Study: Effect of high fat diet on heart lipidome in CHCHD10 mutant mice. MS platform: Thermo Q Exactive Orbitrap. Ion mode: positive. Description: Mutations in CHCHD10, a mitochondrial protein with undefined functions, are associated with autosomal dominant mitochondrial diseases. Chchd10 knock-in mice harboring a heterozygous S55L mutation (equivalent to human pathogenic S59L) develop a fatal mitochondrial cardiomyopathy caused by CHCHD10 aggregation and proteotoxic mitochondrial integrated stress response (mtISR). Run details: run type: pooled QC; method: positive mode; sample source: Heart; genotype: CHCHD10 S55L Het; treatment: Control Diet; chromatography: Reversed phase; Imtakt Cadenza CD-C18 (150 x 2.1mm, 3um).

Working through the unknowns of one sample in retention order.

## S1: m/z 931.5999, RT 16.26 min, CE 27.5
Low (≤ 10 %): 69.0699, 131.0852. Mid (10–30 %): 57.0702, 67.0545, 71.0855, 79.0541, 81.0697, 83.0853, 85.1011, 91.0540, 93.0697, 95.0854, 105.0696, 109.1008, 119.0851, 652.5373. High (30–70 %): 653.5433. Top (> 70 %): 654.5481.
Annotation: Low-mass fragments fit 131.0852 C10H11+, 119.0851 C9H11+, 109.1008 C8H13+, 105.0696 C8H9+, 95.0854 C7H11+, 93.0697 C7H9+, 91.0540 C7H7+, 85.1011 C6H13+, 83.0853 C6H11+, 81.0697 C6H9+, 79.0541 C6H7+, 71.0855 C5H11+, 69.0699 C5H9+, 67.0545 C5H7+, 57.0702 C4H9+. No formula scored well. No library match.

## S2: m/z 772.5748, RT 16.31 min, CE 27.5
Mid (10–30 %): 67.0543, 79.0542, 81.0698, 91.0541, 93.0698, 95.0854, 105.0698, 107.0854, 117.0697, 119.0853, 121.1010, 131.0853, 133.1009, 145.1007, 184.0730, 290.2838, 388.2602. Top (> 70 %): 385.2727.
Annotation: Ion formula probably C43H81NO8P+. Class: Glycerophospholipids. What was isolated is the M+2 isotope of that ion. The spectrum may be mixed.

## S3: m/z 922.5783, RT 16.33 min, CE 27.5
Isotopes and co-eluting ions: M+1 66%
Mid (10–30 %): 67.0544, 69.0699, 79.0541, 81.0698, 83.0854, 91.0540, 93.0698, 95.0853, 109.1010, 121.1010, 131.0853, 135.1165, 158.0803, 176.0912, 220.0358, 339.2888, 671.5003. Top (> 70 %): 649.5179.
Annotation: Low-mass fragments fit 135.1165 C10H15+, 131.0853 C10H11+, 121.1010 C9H13+, 109.1010 C8H13+, 95.0853 C7H11+, 93.0698 C7H9+, 91.0540 C7H7+, 83.0854 C6H11+, 81.0698 C6H9+, 79.0541 C6H7+, 69.0699 C5H9+, 67.0544 C5H7+. No formula scored well. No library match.

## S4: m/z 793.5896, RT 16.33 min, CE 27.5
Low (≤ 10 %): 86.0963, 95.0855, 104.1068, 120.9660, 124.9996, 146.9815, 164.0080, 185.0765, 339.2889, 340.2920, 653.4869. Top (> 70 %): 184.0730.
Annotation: Likely the lipid PC O-38:6 (C46H82NO7P, [M+H]+). What was isolated is the M+1 isotope of that ion.

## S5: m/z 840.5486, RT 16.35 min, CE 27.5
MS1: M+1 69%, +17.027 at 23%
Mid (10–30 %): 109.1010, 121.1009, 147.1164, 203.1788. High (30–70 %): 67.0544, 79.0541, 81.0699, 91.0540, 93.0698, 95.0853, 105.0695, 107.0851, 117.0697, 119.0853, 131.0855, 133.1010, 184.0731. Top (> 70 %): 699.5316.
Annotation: The ion is C49H79NO8P+. Class: Glycerophospholipids.
Annotated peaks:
  67.0544 C5H7+
  79.0541 C6H7+
  81.0699 C6H9+
  91.0540 C7H7+
  93.0698 C7H9+
  95.0853 C7H11+
  105.0695 C8H9+
  107.0851 C8H11+
  109.1010 C8H13+
  117.0697 C9H9+
  119.0853 C9H11+
  121.1009 C9H13+
  131.0855 C10H11+
  133.1010 C10H13+
  147.1164 C11H15+
  203.1788 C15H23+

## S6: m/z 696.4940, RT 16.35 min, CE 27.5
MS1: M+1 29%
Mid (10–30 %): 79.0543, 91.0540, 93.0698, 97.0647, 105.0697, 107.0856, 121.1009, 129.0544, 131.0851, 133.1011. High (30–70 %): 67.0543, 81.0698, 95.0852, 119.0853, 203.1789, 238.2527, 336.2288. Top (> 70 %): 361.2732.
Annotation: Ion formula probably C39H71NO7P+.
Annotated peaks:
  67.0543 C5H7+
  79.0543 C6H7+
  81.0698 C6H9+
  91.0540 C7H7+
  93.0698 C7H9+
  95.0852 C7H11+
  97.0647 C6H9O+
  105.0697 C8H9+
  107.0856 C8H11+
  119.0853 C9H11+
  121.1009 C9H13+
  129.0544 C6H9O3+
  131.0851 C10H11+
  133.1011 C10H13+
  203.1789 C15H23+
  238.2527 C16H32N+
  336.2288 C16H35NO4P+
  361.2732 C23H37O3+

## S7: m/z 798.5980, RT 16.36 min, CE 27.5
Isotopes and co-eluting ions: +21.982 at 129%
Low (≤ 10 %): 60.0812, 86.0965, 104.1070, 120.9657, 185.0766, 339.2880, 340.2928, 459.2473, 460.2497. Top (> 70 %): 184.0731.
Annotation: Ion formula probably C45H85NO8P+.

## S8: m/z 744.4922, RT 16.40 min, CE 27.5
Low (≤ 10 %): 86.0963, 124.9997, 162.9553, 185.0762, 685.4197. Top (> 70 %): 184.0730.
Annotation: Likely the lipid PC 30:0 (C38H76NO8P, [M+K]+). This ion alone may not settle the call. The spectrum may be mixed.
Annotated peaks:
  86.0963 C5H12N+
  162.9553 C2H5KO4P+

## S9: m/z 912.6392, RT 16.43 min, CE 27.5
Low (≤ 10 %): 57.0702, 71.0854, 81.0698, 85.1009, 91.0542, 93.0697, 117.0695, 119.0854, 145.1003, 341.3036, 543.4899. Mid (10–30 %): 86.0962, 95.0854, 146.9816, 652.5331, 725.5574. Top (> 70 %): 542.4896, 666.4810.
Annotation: Low-mass fragments fit 119.0854 C9H11+, 95.0854 C7H11+, 93.0697 C7H9+, 91.0542 C7H7+, 86.0962 C5H12N+, 85.1009 C6H13+, 81.0698 C6H9+, 71.0854 C5H11+, 57.0702 C4H9+. No formula scored well. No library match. The spectrum may be mixed.

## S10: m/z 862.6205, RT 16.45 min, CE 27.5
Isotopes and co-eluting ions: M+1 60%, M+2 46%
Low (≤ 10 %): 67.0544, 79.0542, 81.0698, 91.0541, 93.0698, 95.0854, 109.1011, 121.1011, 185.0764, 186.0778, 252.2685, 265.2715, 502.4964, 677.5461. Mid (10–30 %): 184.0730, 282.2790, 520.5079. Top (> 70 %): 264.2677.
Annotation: A weak lead: Hex2Cer 34:1;O2, C46H87NO13, [M+H]+.
Annotated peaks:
  67.0544 C5H7+
  81.0698 C6H9+
  95.0854 C7H11+
  252.2685 C17H34N+
  264.2677 C18H34N+
  282.2790 C18H36NO+
  520.5079 C34H66NO2+

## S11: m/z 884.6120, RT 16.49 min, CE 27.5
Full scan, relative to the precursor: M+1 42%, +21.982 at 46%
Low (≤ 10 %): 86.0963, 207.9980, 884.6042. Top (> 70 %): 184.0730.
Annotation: A weak lead: PC 44:9, C52H86NO8P, [M+H]+.
Annotated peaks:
  86.0963 C5H12N+

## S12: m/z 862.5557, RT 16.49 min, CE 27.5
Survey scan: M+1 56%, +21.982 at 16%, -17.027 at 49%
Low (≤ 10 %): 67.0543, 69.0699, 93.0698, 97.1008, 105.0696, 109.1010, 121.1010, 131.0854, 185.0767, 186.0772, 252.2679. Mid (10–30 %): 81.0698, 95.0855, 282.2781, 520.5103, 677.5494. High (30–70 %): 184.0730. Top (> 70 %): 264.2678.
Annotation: Ion C48H81NO10P+, likely [M+H]+ of C48H80NO10P; structure open. A better scan would help confirm this.
Annotated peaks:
  67.0543 C5H7+
  69.0699 C5H9+
  81.0698 C6H9+
  93.0698 C7H9+
  95.0855 C7H11+
  97.1008 C7H13+
  105.0696 C8H9+
  109.1010 C8H13+
  121.1010 C9H13+
  131.0854 C10H11+
  252.2679 C17H34N+
  264.2678 C18H34N+
  282.2781 C18H36NO+

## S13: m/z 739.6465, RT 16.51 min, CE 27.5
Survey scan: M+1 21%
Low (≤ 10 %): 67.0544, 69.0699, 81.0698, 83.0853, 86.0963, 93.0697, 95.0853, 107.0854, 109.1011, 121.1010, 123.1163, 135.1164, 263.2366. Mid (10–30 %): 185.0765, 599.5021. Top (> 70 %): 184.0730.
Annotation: Candidate ion formulas, none certain: C44H88N2O4P+ (90% of fragment height). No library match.

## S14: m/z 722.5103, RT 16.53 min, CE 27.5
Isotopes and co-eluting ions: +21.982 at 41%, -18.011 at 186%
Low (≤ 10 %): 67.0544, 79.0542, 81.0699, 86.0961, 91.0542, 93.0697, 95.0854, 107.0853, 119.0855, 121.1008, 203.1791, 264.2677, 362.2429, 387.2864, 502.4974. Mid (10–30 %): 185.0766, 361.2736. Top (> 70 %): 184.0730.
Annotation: Ion formula probably C41H73NO7P+.
Annotated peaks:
  67.0544 C5H7+
  81.0699 C6H9+
  86.0961 C5H12N+
  91.0542 C7H7+
  93.0697 C7H9+
  95.0854 C7H11+
  119.0855 C9H11+
  121.1008 C9H13+
  264.2677 C18H34N+
  361.2736 C23H37O3+

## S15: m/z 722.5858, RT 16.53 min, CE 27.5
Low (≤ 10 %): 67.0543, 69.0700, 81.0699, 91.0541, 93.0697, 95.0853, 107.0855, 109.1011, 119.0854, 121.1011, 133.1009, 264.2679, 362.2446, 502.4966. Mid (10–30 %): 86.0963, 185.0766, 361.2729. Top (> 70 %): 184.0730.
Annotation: Likely the lipid SM 34:0;O3 (C39H81N2O7P, [M+H]+). What was isolated is the M+1 isotope of that ion. The spectrum may be mixed.
